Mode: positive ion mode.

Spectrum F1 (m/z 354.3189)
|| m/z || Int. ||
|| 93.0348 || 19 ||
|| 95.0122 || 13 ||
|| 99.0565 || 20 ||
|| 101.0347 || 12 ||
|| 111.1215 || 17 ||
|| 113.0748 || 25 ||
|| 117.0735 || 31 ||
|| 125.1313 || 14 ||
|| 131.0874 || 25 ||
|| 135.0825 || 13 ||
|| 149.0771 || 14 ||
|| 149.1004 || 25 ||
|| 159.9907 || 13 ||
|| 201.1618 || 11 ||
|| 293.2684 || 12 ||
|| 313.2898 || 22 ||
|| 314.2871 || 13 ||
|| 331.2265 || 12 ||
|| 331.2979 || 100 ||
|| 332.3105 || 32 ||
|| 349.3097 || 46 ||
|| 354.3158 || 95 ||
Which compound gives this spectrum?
Small ions: 125.1313 C9H17+, 95.0122 C5H3O2+. Formula: undetermined. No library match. Retention time: 7.6 min.

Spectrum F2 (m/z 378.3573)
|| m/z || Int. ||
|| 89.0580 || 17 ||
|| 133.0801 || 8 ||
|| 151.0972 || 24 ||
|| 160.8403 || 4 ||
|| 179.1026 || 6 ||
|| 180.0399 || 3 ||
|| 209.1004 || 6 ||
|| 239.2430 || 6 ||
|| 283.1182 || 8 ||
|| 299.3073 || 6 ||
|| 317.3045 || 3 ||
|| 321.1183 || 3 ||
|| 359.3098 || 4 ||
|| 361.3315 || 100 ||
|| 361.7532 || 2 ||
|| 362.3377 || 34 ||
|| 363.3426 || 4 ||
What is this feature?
Likely formula C21H44O4 ([M+NH4]+, ion C21H48NO4+). This scan alone may not settle the call. Estimated probability 0.92. Retention time: 7.6 min.
Fragment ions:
- 151.0972 C6H15O4+
- 361.3315 C21H45O4+ (loss of NH3)
Possible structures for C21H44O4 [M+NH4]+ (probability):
- 2-[2-(2-pentadecoxyethoxy)ethoxy]ethanol, CCCCCCCCCCCCCCCOCCOCCOCCO (0.30)
- not listed (0.70)

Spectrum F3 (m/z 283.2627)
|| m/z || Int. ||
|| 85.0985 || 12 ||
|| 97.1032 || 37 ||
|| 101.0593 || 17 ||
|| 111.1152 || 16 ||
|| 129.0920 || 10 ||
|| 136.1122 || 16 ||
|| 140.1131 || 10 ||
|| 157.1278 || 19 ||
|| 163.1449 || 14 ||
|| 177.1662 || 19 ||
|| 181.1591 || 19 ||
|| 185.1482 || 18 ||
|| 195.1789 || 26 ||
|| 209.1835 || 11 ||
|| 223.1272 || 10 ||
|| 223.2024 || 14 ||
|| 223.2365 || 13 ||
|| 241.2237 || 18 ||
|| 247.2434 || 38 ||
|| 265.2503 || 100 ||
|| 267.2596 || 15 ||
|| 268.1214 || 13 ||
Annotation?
Likely formula C18H34O2 ([M+H]+, ion C18H35O2+). Much of the strong signal is not assigned to this ion. Retention time: 7.6 min.

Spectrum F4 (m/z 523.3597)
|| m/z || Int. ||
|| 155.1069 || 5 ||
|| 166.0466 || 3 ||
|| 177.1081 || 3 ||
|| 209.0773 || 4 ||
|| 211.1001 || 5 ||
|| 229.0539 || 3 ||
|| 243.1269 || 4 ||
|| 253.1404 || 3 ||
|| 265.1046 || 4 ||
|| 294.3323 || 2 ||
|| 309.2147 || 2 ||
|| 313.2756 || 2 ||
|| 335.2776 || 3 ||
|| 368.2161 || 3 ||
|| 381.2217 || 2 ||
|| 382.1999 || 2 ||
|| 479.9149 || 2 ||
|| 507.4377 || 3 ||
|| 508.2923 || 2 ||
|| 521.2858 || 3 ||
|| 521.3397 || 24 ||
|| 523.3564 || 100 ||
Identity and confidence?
The ion is C28H52NaO7+. This scan alone may not settle the call. Retention time: 7.7 min.

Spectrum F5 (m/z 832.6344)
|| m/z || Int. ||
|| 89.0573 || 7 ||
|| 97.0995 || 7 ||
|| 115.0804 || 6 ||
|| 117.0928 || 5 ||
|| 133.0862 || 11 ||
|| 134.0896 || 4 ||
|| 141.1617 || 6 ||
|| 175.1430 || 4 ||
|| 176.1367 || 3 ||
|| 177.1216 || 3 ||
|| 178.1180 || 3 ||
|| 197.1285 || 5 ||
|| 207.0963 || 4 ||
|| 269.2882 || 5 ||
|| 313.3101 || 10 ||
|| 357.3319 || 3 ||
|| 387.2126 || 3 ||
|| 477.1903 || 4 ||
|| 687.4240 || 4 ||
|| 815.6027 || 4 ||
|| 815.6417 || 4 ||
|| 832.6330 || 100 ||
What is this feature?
Tentative composition C42H90NO14+. This scan alone may not settle the call. Retention time: 7.7 min.

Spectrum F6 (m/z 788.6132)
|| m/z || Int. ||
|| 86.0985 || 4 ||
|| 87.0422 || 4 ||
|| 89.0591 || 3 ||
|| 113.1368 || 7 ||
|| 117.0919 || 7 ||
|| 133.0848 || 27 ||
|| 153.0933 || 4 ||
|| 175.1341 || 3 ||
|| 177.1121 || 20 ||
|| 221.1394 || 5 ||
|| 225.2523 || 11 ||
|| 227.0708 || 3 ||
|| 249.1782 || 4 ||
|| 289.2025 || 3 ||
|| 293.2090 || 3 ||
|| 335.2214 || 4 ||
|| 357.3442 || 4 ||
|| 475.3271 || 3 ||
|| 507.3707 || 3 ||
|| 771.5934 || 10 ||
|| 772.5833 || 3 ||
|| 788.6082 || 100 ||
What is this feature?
Tentative composition C40H86NO13+. This scan alone may not settle the call. Estimated probability 0.72. Retention time: 7.7 min.
Fragment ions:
- 89.0591 C4H9O2+
- 117.0919 C6H13O2+
- 133.0848 C6H13O3+
- 175.1341 C12H17N+•
- 177.1121 C8H17O4+
- 221.1394 C10H21O5+
- 227.0708 C14H11O3+
- 289.2025 C15H29O5+
- 293.2090 C18H29O3+
- 335.2214 C20H31O4+
- 772.5833 C39H82NO13+ (loss of CH4)
- 788.6082 C40H86NO13+ precursor
Possible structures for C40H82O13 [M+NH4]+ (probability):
- CCCCCCCCCCCCCCCCOCCOCCOCCOCCOCCOCCOCCOCCOCCOCCOCCOCCO (0.20)
- CCCCCCCCCCCCC(CC)COCCOCCOCCOCCOCCOCCOCCOCCOCCOCCOCCOCCO (0.03)
- not listed (0.77)

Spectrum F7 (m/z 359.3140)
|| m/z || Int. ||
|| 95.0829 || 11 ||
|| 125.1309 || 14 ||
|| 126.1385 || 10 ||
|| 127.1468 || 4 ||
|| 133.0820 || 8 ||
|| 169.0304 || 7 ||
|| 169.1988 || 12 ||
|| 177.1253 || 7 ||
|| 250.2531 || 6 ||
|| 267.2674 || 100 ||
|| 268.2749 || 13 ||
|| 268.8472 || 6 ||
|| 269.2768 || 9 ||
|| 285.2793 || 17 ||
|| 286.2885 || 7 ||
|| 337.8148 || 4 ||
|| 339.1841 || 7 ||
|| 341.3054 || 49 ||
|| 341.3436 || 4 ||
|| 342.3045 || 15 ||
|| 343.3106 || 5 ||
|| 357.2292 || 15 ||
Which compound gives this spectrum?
A weak lead: MG 18:0, C21H42O4, [M+H]+. This scan alone may not settle the call. Estimated probability 0.54. Retention time: 7.7 min.
Fragment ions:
- 127.1468 C9H19+
- 267.2674 C18H35O+ (loss of C3H8O3)
- 285.2793 C18H37O2+ (loss of C3H6O2)
- 341.3054 C21H41O3+ (loss of H2O)

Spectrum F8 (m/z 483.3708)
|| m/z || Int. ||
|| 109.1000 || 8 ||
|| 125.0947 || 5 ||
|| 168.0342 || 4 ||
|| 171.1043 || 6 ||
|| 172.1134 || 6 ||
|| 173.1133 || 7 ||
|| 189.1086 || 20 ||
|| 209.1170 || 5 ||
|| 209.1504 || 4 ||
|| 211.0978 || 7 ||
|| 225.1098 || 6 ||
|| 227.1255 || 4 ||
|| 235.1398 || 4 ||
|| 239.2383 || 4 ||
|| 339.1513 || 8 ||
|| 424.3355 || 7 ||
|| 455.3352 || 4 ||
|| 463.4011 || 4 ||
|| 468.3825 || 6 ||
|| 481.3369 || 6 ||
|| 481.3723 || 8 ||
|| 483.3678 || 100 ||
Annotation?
Tentative composition C28H51O6+. Possibly formed in the source. Retention time: 7.7 min.

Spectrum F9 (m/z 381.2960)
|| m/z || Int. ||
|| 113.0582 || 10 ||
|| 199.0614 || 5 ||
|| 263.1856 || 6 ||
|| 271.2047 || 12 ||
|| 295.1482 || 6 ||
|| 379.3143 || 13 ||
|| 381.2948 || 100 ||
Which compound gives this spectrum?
The ion is C21H42NaO4+. This ion alone may not settle the call. Retention time: 7.7 min.

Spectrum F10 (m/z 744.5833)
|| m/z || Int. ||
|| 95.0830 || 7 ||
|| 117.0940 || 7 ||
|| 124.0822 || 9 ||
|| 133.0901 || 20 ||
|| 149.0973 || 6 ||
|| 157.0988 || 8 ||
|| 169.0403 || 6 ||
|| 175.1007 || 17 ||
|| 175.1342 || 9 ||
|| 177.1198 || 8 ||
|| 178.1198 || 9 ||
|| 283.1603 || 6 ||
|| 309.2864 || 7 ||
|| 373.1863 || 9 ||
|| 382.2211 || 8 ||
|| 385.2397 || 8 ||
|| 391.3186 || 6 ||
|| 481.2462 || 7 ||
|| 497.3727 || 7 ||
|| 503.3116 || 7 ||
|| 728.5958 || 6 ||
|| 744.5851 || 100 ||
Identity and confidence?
Tentative composition C38H82NO12+. This scan alone may not settle the call. Retention time: 7.7 min.

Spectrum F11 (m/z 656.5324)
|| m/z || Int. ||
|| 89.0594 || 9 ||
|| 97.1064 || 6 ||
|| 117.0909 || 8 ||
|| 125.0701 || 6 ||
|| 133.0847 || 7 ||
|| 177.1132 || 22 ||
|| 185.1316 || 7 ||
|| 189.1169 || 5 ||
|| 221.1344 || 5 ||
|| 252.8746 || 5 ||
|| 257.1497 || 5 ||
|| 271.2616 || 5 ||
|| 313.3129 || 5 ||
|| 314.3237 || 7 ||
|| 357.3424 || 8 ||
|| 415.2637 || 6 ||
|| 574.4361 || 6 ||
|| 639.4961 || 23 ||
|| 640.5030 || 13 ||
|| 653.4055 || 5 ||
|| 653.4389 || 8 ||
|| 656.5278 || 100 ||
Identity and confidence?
Tentative composition C34H74NO10+. Retention time: 7.7 min.

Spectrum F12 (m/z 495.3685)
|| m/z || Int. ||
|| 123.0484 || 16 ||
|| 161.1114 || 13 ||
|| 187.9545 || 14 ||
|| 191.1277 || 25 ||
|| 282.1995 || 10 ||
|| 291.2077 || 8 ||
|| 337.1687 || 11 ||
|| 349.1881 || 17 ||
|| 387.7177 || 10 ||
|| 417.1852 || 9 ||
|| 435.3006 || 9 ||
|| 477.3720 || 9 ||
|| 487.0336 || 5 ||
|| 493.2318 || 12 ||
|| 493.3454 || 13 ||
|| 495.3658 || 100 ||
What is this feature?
Tentative composition C27H52NaO6+. This ion alone may not settle the call. Retention time: 7.7 min.

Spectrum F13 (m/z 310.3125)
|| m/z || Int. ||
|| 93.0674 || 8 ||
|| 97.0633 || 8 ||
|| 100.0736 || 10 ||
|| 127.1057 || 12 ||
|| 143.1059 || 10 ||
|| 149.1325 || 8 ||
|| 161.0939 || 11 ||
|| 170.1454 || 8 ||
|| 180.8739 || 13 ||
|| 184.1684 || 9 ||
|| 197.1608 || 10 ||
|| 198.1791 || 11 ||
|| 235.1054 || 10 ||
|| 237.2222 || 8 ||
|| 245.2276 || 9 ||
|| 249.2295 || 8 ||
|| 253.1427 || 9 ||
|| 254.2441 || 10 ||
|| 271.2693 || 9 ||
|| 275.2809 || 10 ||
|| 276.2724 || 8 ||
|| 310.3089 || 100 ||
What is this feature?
Tentative composition C20H40NO+. This scan alone may not settle the call. Retention time: 7.8 min.

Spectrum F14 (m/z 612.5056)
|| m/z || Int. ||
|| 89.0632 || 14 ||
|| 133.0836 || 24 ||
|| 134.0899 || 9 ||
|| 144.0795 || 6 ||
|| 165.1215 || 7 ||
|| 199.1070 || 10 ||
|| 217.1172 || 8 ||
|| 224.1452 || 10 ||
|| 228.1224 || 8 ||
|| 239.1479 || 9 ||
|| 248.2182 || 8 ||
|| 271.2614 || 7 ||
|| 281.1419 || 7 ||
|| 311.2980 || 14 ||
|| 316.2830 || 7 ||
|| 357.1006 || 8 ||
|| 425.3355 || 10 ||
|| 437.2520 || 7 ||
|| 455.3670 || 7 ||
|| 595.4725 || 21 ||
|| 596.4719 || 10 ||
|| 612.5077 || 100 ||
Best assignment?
Tentative composition C32H70NO9+. This scan alone may not settle the call. Retention time: 7.8 min.

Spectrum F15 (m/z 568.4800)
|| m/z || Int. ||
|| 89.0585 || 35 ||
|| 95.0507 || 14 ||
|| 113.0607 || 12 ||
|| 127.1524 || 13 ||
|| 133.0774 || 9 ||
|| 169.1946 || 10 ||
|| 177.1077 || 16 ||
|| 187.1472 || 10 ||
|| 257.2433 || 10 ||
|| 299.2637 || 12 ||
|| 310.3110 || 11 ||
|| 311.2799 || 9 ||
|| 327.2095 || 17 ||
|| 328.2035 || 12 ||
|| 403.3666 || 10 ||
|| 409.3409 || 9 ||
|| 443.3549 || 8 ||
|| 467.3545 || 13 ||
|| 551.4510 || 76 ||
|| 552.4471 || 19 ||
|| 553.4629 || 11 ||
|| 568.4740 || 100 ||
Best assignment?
The ion is C30H66NO8+. This scan alone may not settle the call. Estimated probability 0.96. Retention time: 7.8 min.
Fragment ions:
- 113.0607 C6H9O2+
- 169.1946 C12H25+
- 187.1472 C14H19+
- 310.3110 C20H40NO+
- 467.3545 C24H51O8+
- 551.4510 C30H63O8+ (loss of NH3)
- 552.4471 C29H62NO8+ (loss of CH4)
- 568.4740 C30H66NO8+ precursor

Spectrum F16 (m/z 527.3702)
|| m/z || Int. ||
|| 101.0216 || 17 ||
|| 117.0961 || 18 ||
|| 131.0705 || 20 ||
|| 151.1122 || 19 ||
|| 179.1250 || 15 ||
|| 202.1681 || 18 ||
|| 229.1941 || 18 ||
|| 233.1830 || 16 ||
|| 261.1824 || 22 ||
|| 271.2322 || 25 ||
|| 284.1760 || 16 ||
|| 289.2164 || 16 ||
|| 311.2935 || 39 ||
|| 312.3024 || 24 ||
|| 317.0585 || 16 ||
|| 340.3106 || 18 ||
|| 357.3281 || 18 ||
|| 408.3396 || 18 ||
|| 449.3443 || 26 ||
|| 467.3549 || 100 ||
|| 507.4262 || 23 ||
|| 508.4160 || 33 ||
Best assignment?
Tentative composition C33H51O5+. This scan alone may not settle the call. Retention time: 7.8 min.

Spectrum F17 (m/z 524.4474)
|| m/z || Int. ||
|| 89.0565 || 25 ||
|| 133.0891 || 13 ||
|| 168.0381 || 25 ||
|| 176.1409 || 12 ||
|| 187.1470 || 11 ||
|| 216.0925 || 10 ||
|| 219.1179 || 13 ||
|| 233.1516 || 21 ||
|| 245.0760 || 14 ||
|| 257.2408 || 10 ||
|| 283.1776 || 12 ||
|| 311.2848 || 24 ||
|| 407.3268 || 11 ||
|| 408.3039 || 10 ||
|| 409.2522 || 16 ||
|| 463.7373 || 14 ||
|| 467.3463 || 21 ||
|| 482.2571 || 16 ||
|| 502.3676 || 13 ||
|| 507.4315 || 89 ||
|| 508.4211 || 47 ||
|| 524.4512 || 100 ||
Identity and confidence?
Tentative composition C28H62NO7+. This scan alone may not settle the call. Retention time: 7.8 min.

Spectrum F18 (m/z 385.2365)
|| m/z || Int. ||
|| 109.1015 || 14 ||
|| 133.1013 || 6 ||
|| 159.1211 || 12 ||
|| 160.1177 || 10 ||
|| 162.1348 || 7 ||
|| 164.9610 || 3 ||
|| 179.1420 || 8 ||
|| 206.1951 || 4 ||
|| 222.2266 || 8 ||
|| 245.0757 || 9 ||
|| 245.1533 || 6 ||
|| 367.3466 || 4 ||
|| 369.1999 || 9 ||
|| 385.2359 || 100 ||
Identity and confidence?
Tentative composition C22H34NaO4+. This scan alone may not settle the call. Retention time: 7.8 min.

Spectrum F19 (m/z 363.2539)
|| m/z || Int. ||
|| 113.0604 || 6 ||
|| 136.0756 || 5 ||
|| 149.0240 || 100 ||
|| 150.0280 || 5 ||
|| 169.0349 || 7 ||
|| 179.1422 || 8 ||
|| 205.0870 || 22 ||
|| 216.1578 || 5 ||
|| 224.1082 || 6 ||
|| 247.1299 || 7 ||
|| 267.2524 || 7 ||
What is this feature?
Tentatively Diheptyl phthalate, CCCCCCCOC(=O)c1ccccc1C(=O)OCCCCCCC or a related isomer (C22H34O4, [M+H]+). Class: Benzene and substituted derivatives. Estimated probability 0.68. Retention time: 7.9 min.
Fragment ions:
- 113.0604 C6H9O2+
- 149.0240 C8H5O3+
- 179.1422 C12H19O+
- 205.0870 C12H13O3+
Possible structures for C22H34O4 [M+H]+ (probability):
- Diheptyl phthalate, CCCCCCCOC(=O)c1ccccc1C(=O)OCCCCCCC (0.24)
- Butyl decyl phthalate, CCCCCCCCCCOC(=O)c1ccccc1C(=O)OCCCC (0.10)
- Butyl isodecyl phthalate, CCCCOC(=O)c1ccccc1C(=O)OCCCCCCCC(C)C (0.04)
- Diisoheptyl phthalate, CC(C)CCCCOC(=O)c1ccccc1C(=O)OCCCCC(C)C (0.04)
- not listed (0.58)

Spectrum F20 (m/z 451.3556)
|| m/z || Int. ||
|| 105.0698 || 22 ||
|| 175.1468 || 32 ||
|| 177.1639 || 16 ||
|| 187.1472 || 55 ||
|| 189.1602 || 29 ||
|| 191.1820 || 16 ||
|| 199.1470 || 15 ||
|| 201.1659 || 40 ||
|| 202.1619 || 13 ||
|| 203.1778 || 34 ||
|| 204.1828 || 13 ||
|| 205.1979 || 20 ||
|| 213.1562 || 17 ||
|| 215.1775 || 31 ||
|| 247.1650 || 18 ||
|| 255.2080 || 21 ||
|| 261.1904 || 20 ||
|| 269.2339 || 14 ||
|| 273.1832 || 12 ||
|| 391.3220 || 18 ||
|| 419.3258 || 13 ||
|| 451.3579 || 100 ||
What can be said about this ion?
Tentative composition C31H47O2+. Retention time: 7.9 min.

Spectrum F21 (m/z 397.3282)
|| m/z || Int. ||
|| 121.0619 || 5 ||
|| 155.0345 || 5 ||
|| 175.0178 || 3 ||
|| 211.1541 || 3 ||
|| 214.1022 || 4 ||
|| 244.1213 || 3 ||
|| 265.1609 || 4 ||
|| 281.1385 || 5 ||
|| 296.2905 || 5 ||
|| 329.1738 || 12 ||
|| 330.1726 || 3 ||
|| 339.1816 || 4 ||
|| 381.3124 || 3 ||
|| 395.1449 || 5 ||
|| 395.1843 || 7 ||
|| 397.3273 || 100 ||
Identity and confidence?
The ion is C22H46NaO4+. This ion alone may not settle the call. Retention time: 7.9 min.

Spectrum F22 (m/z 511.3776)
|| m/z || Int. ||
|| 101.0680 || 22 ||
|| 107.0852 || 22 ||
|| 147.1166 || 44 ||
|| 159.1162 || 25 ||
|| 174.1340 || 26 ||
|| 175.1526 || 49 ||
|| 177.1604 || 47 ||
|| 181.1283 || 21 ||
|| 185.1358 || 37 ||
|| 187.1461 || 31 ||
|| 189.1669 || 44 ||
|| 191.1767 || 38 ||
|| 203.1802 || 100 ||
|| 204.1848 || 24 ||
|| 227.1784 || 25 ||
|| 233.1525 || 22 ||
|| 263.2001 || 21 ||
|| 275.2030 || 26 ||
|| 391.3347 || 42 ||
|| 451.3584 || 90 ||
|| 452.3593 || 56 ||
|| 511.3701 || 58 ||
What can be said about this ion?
Losses from the precursor: C2H4O2 to 451.3584. Small ions: 174.1340 C6H16N5O+, 159.1162 C12H15+, 147.1166 C11H15+, 107.0852 C8H11+. Formula: undetermined. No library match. Retention time: 7.9 min.

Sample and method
Organism: Homo sapiens
Acquired on: maXis
Preparation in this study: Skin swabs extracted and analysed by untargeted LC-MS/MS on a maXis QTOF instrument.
Clinical group: healthy
Material: skin swab
Data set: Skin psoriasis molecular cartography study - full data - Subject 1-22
